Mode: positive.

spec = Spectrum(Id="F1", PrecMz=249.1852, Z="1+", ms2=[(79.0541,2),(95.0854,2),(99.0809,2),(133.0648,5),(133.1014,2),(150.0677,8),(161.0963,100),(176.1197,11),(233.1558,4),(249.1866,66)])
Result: Ranked ion formulas (unconfirmed): C16H25O2+ 0.92. Under C16H25O2+: peaks explained: 161.0963 C11H13O+, 133.0648 C9H9O+. The spectrum may be mixed. RT 991 s. Energy setting: 32.

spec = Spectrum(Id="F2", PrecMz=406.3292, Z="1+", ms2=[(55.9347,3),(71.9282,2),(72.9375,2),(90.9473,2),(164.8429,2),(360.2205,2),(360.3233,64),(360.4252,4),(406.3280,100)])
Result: Tentative composition C23H45NNaO3+. A better scan would help confirm this. (p = 0.69). RT 991 s. Energy setting: 32.
Possible structures for C23H45NO3 [M+Na]+ (probability): 0.13 11-(dodecanoylamino)undecanoic acid, CCCCCCCCCCCC(=O)NCCCCCCCCCCC(=O)O | 0.03 12-(undecanoylamino)dodecanoic acid, CCCCCCCCCCC(=O)NCCCCCCCCCCCC(=O)O | 0.03 16-(heptylamino)-16-oxohexadecanoic acid, CCCCCCCNC(=O)CCCCCCCCCCCCCCC(=O)O | 0.81 other
Fragment ions: 406.3280: precursor | 360.3233: C22H43NNaO+ (loss of CH2O2)

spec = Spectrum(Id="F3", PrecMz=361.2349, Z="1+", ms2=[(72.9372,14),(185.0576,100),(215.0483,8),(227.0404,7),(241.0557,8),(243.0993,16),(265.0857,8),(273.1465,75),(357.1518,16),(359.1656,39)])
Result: Tentative composition C20H34NaO4+. A better scan would help confirm this. (p = 0.83). RT 992 s. Energy setting: 32.
Possible structures for C20H34O4 [M+Na]+ (probability): 0.11 aphidicolin, CC1(CO)C(O)CCC2(C)C1CCC1CC3CC12CCC3(O)CO | 0.89 other
Fragment ions: 273.1465: C15H22NaO3+ (loss of C5H12O)

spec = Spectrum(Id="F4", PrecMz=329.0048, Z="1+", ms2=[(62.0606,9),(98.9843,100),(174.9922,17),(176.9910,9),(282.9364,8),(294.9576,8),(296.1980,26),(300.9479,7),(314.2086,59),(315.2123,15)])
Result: Reads as inorganic or metal-containing ion. A better scan would help confirm this. (p = 0.78) The spectrum may be mixed. RT 992 s. Energy setting: 32.

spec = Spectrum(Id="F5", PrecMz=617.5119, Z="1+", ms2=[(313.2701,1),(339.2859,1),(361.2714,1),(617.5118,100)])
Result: Ion formula C37H70NaO5+; adduct and structure open. RT 993 s. Energy setting: 32.

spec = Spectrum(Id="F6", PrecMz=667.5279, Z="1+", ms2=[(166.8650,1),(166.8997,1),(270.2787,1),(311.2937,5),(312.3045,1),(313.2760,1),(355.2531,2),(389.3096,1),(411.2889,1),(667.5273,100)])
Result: Ion formula C41H72NaO5+; adduct and structure open. A better scan would help confirm this. RT 993 s. Energy setting: 32.

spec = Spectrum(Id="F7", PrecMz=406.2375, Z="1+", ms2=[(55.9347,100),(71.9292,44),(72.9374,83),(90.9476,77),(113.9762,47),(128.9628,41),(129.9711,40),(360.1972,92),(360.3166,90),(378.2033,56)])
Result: Reads as iron adduct ion (FeC18H39N4ONa+). (p = 0.86). RT 993 s. Energy setting: 32.

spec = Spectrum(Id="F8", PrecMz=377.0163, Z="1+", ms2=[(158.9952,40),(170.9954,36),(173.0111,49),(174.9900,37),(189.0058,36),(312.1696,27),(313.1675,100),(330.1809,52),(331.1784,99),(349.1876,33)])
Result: Reads as inorganic or metal-containing ion. A better scan would help confirm this. (p = 0.78) The spectrum may be mixed. RT 994 s. Energy setting: 32.

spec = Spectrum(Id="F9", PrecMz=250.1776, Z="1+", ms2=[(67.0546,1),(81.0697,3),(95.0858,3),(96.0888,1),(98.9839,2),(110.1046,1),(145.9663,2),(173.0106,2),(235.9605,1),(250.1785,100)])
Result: Ion formula C13H25NNaO2+; adduct and structure open. Another ion of the same compound would help confirm this. RT 995 s. Energy setting: 32.

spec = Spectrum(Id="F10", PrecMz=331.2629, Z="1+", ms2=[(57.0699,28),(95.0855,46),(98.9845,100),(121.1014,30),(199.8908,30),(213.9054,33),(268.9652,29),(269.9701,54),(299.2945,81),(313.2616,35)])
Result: Tentative composition C22H35O2+. RT 995 s. Energy setting: 32.

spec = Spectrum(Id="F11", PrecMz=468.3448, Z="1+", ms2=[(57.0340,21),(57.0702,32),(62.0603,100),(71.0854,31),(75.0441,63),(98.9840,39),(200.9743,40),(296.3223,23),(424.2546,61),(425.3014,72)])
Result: Probably LPE O-18:0, C23H50NO6P, as [M+H]+. (p = 0.84). RT 995 s. Energy setting: 32.
Fragment ions: 98.9840: H4O4P+ | 75.0441: C3H7O2+ | 71.0854: C5H11+ | 62.0603: C2H8NO+ | 57.0702: C4H9+ | 57.0340: C3H5O+

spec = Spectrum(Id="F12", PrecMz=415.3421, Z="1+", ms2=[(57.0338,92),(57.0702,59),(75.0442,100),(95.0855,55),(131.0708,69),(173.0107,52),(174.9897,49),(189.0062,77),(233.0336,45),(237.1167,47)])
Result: Ion formula C24H47O5+; adduct and structure open. A better scan would help confirm this. Much of the strong signal is not assigned to this ion. RT 995 s. Energy setting: 32.

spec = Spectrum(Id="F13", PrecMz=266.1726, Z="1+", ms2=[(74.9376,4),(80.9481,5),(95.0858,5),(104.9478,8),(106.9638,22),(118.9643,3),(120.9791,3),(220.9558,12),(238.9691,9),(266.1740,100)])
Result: Ion formula C13H25NNaO3+; adduct and structure open. Another ion of the same compound would help confirm this. RT 995 s. Energy setting: 32.

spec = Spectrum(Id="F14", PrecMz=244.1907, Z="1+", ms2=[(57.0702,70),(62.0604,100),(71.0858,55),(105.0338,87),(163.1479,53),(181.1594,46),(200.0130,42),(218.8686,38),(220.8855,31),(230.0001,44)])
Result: Ion C13H26NO3+, likely [M+H]+ of C13H25NO3; structure open. The spectrum may be mixed. RT 995 s. Energy setting: 32.

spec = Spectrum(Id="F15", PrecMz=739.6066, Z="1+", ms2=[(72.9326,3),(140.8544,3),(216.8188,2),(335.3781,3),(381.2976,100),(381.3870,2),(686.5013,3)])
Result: Ion formula C42H84NaO8+; adduct and structure open. A better scan would help confirm this. (p = 0.94). RT 996 s. Energy setting: 32.
Fragment ions: 381.2976: C21H42NaO4+

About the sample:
Acquired on: Thermo Q Exactive HF-X Orbitrap
Run type: pooled QC
Run details: material: Seminal plasma; chromatography: Reversed phase; Acquity UPLC HSS T3 C18 (100 x 2.1mm, 1.8um)
Title: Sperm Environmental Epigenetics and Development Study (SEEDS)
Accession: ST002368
